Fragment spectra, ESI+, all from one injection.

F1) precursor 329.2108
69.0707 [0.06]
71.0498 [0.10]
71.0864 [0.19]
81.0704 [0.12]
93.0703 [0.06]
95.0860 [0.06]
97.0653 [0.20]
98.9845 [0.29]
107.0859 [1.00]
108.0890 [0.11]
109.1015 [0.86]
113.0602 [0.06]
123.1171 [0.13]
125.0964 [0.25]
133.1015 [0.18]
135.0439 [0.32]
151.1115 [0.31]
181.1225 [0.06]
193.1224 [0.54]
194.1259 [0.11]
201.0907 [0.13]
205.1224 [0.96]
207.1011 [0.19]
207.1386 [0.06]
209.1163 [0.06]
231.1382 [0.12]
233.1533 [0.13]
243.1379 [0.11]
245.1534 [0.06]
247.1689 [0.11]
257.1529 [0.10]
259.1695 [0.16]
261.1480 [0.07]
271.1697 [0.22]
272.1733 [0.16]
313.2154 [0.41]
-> Likely formula C21H28O3 ([M+H]+, ion C21H29O3+). Observed at 2.3 min.
Fragment ions: 271.1697: C18H23O2+ loss of C3H6O; 261.1480: C16H21O3+ loss of C5H8; 259.1695: C17H23O2+ loss of C4H6O; 257.1529: C17H21O2+ loss of C4H8O; 247.1689: C16H23O2+ loss of C5H6O; 245.1534: C16H21O2+ loss of C5H8O; 243.1379: C16H19O2+ loss of C5H10O; 233.1533: C15H21O2+ loss of C6H8O; 231.1382: C15H19O2+ loss of C6H10O; 209.1163: C12H17O3+; 207.1386: C13H19O2+; 207.1011: C12H15O3+; 205.1224: C13H17O2+; 201.0907: C13H13O2+; 193.1224: C12H17O2+; 181.1225: C11H17O2+; 151.1115: C10H15O+; 135.0439: C8H7O2+; 133.1015: C10H13+; 125.0964: C8H13O+; 123.1171: C9H15+; 113.0602: C6H9O2+; 109.1015: C8H13+; 107.0859: C8H11+; 97.0653: C6H9O+; 95.0860: C7H11+; 93.0703: C7H9+; 81.0704: C6H9+; 71.0864: C5H11+; 71.0498: C4H7O+; 69.0707: C5H9+

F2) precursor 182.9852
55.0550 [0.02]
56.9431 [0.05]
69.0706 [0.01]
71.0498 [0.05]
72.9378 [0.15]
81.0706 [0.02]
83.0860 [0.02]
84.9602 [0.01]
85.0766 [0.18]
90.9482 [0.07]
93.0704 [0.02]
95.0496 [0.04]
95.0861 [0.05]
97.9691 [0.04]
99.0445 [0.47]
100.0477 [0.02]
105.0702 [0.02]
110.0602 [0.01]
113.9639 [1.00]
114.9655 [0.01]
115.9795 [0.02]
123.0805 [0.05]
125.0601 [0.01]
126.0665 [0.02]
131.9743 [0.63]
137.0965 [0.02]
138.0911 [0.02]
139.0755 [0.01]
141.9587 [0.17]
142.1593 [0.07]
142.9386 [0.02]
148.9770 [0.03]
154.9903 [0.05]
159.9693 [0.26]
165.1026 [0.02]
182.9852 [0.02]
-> Likely inorganic or metal-containing ion. Observed at 2.3 min.

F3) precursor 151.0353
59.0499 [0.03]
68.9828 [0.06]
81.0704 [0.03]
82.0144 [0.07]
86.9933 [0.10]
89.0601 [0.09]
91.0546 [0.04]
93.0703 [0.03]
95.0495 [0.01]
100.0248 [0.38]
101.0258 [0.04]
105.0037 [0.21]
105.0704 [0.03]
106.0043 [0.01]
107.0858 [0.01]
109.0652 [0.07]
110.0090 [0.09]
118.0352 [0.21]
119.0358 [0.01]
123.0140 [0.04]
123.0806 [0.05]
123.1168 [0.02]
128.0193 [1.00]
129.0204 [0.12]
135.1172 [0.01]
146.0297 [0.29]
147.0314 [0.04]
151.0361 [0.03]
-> Likely magnesium adduct ion: MgC5H7N2O2+. Observed at 2.3 min.

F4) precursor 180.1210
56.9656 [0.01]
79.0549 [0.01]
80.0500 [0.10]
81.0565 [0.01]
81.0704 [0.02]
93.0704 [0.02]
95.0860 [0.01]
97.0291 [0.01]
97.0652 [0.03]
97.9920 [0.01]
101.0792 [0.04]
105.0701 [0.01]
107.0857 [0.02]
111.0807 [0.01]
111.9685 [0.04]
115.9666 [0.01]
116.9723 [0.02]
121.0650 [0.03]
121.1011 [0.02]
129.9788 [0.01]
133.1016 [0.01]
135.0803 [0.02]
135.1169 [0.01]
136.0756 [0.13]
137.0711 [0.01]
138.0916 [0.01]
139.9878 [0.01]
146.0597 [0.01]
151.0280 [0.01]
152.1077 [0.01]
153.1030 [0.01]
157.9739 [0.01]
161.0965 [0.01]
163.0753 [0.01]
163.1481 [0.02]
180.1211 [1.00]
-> No confident formula. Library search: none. Observed at 2.4 min.

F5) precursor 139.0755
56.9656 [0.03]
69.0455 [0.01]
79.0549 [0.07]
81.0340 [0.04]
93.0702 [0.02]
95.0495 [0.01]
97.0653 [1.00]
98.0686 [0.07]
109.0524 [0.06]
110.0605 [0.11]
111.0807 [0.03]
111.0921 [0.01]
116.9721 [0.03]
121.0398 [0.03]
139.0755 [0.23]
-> Likely formula C8H10O2 ([M+H]+, ion C8H11O2+). Observed at 2.4 min.
Fragment ions: 139.0755: precursor; 97.0653: C6H9O+ loss of C2H2O; 81.0340: C5H5O+ loss of C3H6O; 79.0549: C6H7+ loss of C2H4O2

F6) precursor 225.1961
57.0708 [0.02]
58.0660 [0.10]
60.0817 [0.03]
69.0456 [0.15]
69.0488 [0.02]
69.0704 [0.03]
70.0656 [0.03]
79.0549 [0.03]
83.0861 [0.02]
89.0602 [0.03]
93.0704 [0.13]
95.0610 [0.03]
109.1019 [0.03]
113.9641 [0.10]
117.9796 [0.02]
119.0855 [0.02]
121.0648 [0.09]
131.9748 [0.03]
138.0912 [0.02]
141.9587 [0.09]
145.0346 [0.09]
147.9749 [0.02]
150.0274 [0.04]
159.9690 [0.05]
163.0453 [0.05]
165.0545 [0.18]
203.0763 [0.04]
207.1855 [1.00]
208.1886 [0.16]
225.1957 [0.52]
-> Likely formula C13H24N2O ([M+H]+, ion C13H25N2O+). A better scan would help confirm this. Observed at 2.4 min.
Candidates for C13H24N2O [M+H]+, with the chance of each: 1-(1H-imidazol-2-yl)decan-1-ol, CCCCCCCCCC(O)c1ncc[nH]1: 0.30; other: 0.70
Fragment ions: 225.1957: precursor; 207.1855: C13H23N2+ loss of H2O; 121.0648: C8H9O+; 93.0704: C7H9+; 69.0456: C3H5N2+; 58.0660: C3H8N+

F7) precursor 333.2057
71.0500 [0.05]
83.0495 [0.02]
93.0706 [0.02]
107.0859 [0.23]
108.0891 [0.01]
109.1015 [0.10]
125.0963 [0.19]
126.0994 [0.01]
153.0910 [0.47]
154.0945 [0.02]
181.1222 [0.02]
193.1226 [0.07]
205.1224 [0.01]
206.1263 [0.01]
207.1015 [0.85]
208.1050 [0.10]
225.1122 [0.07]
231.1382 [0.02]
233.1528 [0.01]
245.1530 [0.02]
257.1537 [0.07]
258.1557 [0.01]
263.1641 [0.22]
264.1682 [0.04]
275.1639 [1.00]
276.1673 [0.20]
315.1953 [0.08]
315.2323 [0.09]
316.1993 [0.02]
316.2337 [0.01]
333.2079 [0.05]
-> Tentatively Cannabichromanon, CCCCCc1cc(O)c2c(c1)OC(C)(C)C(CCC(C)=O)C2=O or a related isomer (C20H28O4, [M+H]+). Likely class: Benzopyrans. Observed at 2.4 min.
Candidates for C20H28O4 [M+H]+, with the chance of each: Cannabichromanon, CCCCCc1cc(O)c2c(c1)OC(C)(C)C(CCC(C)=O)C2=O: 0.47; other: 0.53
Fragment ions: 333.2079: precursor; 315.1953: C20H27O3+ loss of H2O; 275.1639: C17H23O3+ loss of C3H6O; 263.1641: C16H23O3+ loss of C4H6O; 257.1537: C17H21O2+ loss of C3H8O2; 225.1122: C12H17O4+; 207.1015: C12H15O3+; 193.1226: C12H17O2+; 153.0910: C9H13O2+; 125.0963: C8H13O+; 109.1015: C8H13+; 107.0859: C8H11+; 71.0500: C4H7O+

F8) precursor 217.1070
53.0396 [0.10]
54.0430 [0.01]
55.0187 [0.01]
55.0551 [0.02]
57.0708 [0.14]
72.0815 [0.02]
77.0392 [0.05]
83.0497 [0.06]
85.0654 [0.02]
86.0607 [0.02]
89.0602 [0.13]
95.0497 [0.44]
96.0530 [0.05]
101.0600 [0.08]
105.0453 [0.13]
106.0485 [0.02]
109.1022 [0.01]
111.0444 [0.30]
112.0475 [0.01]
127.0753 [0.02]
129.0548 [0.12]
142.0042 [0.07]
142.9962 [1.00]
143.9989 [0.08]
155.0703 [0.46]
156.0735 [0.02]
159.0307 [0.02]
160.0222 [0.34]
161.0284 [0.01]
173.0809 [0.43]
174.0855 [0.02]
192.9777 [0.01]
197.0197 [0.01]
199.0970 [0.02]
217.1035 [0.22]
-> Best ion formula, uncertain: C10H17O5+. Observed at 2.4 min.
Fragment ions: 173.0809: C8H13O4+ loss of C2H4O; 155.0703: C8H11O3+ loss of C2H6O2; 129.0548: C6H9O3+ loss of C4H8O2; 111.0444: C6H7O2+; 101.0600: C5H9O2+; 95.0497: C6H7O+; 89.0602: C4H9O2+; 83.0497: C5H7O+; 77.0392: C6H5+; 57.0708: C4H9+; 53.0396: C4H5+

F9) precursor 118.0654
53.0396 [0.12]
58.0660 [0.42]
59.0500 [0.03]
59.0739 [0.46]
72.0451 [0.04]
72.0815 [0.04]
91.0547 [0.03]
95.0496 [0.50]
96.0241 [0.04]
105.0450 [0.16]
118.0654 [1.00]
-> Best ion formula, uncertain: C8H8N+. This spectrum alone may not be enough to confirm it. Observed at 2.4 min.

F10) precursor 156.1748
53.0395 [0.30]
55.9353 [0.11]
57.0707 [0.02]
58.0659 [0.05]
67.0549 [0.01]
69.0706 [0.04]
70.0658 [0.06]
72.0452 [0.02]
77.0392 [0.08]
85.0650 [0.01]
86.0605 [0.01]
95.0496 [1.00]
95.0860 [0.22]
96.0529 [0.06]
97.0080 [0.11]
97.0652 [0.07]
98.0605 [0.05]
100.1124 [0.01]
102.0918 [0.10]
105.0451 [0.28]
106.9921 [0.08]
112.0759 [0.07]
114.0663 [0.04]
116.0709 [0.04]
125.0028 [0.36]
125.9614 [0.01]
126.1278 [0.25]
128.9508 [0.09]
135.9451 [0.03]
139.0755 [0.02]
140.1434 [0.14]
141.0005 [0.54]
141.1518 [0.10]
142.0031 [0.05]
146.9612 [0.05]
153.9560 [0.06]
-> Best ion formula, uncertain: C10H22N+. Some main peaks are unassigned, so the spectrum may be mixed. Observed at 2.4 min.

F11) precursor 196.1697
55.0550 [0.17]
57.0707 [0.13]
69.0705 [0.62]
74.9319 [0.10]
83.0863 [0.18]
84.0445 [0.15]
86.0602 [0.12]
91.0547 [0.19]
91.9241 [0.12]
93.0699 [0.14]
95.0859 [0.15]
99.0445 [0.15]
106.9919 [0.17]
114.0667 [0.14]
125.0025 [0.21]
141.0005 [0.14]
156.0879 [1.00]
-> Best ion formula, uncertain: C12H22NO+. A better scan would help confirm this. Some main peaks are unassigned, so the spectrum may be mixed. Observed at 2.4 min.

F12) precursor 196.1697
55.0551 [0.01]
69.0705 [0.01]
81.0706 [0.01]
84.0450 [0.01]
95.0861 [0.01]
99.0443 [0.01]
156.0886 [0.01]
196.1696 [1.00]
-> Best ion formula, uncertain: C12H22NO+. Observed at 2.4 min.
Candidates for C12H21NO [M+H]+, with the chance of each: 1-azacyclotridec-3-en-2-one, O=C1C=CCCCCCCCCCN1: 0.16; Cornifronin A, CCCCC(C)C=C(C)C=CC(N)=O: 0.05; (1,7,7-trimethyl-2-bicyclo[2.2.1]heptanyl) ethanimidate, CC(=N)OC1CC2CCC1(C)C2(C)C: 0.04; other: 0.75
Fragment ions: 196.1696: precursor; 95.0861: C7H11+; 84.0450: C4H6NO+; 81.0706: C6H9+; 69.0705: C5H9+; 55.0551: C4H7+

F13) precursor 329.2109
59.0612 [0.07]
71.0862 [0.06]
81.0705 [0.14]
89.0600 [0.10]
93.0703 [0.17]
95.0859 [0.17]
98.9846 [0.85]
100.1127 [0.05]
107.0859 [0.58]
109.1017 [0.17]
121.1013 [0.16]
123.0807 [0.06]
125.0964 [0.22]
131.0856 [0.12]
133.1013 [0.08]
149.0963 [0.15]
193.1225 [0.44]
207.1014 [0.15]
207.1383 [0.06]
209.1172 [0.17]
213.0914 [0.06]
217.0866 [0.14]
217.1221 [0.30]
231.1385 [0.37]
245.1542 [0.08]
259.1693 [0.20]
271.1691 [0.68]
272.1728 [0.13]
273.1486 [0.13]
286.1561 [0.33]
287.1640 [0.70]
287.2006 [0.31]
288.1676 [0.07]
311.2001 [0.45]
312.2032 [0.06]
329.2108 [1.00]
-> Likely formula C21H28O3 ([M+H]+, ion C21H29O3+). Observed at 2.4 min.
Candidates for C21H28O3 [M+H]+, with the chance of each: CCCCCc1cc(O)c2c(c1)OC(C)(C)C1=C2C(=O)C(C)CC1: 0.08; CCCCCc1cc(O)c2c(c1)OC(C)(C)C1=C2CC(C)CC1=O: 0.08; other: 0.84
Fragment ions: 329.2108: precursor; 311.2001: C21H27O2+ loss of H2O; 287.2006: C19H27O2+ loss of C2H2O; 287.1640: C18H23O3+ loss of C3H6; 286.1561: C18H22O3+•; 273.1486: C17H21O3+ loss of C4H8; 271.1691: C18H23O2+ loss of C3H6O; 259.1693: C17H23O2+ loss of C4H6O; 245.1542: C16H21O2+ loss of C5H8O; 231.1385: C15H19O2+ loss of C6H10O; 217.1221: C14H17O2+; 217.0866: C13H13O3+; 213.0914: C14H13O2+; 209.1172: C12H17O3+; 207.1383: C13H19O2+; 207.1014: C12H15O3+; 193.1225: C12H17O2+; 149.0963: C10H13O+; 133.1013: C10H13+; 131.0856: C10H11+; 125.0964: C8H13O+; 123.0807: C8H11O+; 121.1013: C9H13+; 109.1017: C8H13+; 107.0859: C8H11+; 95.0859: C7H11+; 93.0703: C7H9+; 81.0705: C6H9+; 71.0862: C5H11+

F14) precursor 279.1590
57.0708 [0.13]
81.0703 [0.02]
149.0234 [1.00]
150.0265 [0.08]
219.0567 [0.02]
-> Likely formula C16H22O4 ([M+H]+, ion C16H23O4+). Likely class: Benzene and substituted derivatives. Observed at 2.5 min.
Candidates for C16H22O4 [M+H]+, with the chance of each: Dibutyl phthalate, CCCCOC(=O)c1ccccc1C(=O)OCCCC: 0.30; Diisobutyl phthalate, CC(C)COC(=O)c1ccccc1C(=O)OCC(C)C: 0.11; other: 0.59
Fragment ions: 149.0234: C8H5O3+; 57.0708: C4H9+

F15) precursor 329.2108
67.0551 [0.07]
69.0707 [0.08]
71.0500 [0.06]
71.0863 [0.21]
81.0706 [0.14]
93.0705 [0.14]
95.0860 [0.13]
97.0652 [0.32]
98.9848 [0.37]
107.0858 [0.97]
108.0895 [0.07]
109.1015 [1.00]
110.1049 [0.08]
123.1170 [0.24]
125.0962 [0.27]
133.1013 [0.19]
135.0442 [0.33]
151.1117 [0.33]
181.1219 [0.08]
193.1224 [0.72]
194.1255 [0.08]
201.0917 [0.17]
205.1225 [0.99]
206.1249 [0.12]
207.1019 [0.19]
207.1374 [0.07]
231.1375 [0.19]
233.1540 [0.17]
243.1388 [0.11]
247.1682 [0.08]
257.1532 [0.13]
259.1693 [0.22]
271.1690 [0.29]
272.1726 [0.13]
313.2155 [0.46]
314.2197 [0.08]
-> Likely formula C21H28O3 ([M+H]+, ion C21H29O3+). Observed at 2.5 min.
Fragment ions: 271.1690: C18H23O2+ loss of C3H6O; 259.1693: C17H23O2+ loss of C4H6O; 257.1532: C17H21O2+ loss of C4H8O; 243.1388: C16H19O2+ loss of C5H10O; 233.1540: C15H21O2+ loss of C6H8O; 231.1375: C15H19O2+ loss of C6H10O; 207.1374: C13H19O2+; 207.1019: C12H15O3+; 205.1225: C13H17O2+; 201.0917: C13H13O2+; 193.1224: C12H17O2+; 181.1219: C11H17O2+; 151.1117: C10H15O+; 135.0442: C8H7O2+; 133.1013: C10H13+; 125.0962: C8H13O+; 123.1170: C9H15+; 109.1015: C8H13+; 107.0858: C8H11+; 97.0652: C6H9O+; 95.0860: C7H11+; 93.0705: C7H9+; 81.0706: C6H9+; 71.0863: C5H11+; 71.0500: C4H7O+; 69.0707: C5H9+; 67.0551: C5H7+

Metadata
Source given for the study: Water
Study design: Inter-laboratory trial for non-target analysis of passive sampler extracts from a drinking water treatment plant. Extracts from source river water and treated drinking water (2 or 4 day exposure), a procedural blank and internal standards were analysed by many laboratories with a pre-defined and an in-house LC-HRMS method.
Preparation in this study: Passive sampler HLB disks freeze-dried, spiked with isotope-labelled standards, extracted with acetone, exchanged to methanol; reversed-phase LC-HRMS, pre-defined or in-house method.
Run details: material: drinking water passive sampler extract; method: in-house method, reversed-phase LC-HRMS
Tags: Network
Repository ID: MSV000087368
